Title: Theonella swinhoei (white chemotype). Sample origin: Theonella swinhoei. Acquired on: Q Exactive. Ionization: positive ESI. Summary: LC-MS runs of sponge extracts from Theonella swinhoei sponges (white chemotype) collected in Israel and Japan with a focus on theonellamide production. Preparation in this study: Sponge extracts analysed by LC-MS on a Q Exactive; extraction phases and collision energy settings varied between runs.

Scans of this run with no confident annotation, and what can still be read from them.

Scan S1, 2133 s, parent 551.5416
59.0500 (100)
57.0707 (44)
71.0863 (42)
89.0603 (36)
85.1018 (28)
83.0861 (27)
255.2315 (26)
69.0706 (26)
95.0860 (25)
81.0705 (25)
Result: Small ions: 95.0860 C7H11+, 89.0603 C4H9O2+, 85.1018 C6H13+, 83.0861 C6H11+, 81.0705 C6H9+, 71.0863 C5H11+, 69.0706 C5H9+, 59.0500 C3H7O+, 57.0707 C4H9+. Possible markers: 89.0603 (polyethylene glycol unit). Formula: undetermined. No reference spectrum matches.

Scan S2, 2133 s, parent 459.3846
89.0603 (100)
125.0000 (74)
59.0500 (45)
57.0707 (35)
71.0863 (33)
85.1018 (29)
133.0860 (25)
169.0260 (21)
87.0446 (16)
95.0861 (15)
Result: Small ions: 95.0861 C7H11+, 89.0603 C4H9O2+, 87.0446 C4H7O2+, 85.1018 C6H13+, 71.0863 C5H11+, 59.0500 C3H7O+, 57.0707 C4H9+. Possible markers: 89.0603 (polyethylene glycol unit). Formula: undetermined. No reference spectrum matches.

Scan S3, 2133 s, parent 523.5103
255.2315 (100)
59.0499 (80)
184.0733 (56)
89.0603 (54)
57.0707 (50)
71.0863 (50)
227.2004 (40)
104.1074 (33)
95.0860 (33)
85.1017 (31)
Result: Small ions: 104.1074 C5H14NO+, 95.0860 C7H11+, 89.0603 C4H9O2+, 85.1017 C6H13+, 71.0863 C5H11+, 59.0499 C3H7O+, 57.0707 C4H9+. Possible markers: 104.1074 (choline), 89.0603 (polyethylene glycol unit). Formula: undetermined. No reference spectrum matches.

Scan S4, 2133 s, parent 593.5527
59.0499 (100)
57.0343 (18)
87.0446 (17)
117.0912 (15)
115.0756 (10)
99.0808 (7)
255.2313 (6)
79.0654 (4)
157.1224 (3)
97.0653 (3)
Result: Small ions: 115.0756 C6H11O2+, 99.0808 C6H11O+, 87.0446 C4H7O2+, 59.0499 C3H7O+, 57.0343 C3H5O+. Formula: undetermined. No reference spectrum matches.

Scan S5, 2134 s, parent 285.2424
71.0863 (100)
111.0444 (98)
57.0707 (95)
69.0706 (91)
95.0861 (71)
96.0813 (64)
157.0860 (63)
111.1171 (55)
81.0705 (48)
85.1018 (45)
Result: Small ions: 111.1171 C8H15+, 95.0861 C7H11+, 85.1018 C6H13+, 81.0705 C6H9+, 71.0863 C5H11+, 69.0706 C5H9+, 57.0707 C4H9+. Formula: undetermined. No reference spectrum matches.

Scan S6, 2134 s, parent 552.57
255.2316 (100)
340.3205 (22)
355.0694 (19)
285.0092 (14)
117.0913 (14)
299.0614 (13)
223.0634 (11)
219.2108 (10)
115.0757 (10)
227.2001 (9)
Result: Small ions: 117.0913 C6H13O2+, 115.0757 C6H11O2+. Formula: undetermined. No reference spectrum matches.

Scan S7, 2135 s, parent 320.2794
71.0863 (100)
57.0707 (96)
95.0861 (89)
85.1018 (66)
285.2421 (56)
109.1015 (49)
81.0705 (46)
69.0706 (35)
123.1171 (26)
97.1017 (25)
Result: Small ions: 109.1015 C8H13+, 97.1017 C7H13+, 95.0861 C7H11+, 85.1018 C6H13+, 81.0705 C6H9+, 71.0863 C5H11+, 69.0706 C5H9+, 57.0707 C4H9+. Formula: undetermined. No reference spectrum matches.

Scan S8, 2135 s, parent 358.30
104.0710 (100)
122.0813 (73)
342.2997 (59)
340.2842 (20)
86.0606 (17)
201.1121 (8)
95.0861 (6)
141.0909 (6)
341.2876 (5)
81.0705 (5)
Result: Small ions: 122.0813 C4H12NO3+, 104.0710 C4H10NO2+, 95.0861 C7H11+, 86.0606 C4H8NO+. Formula: undetermined. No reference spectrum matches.
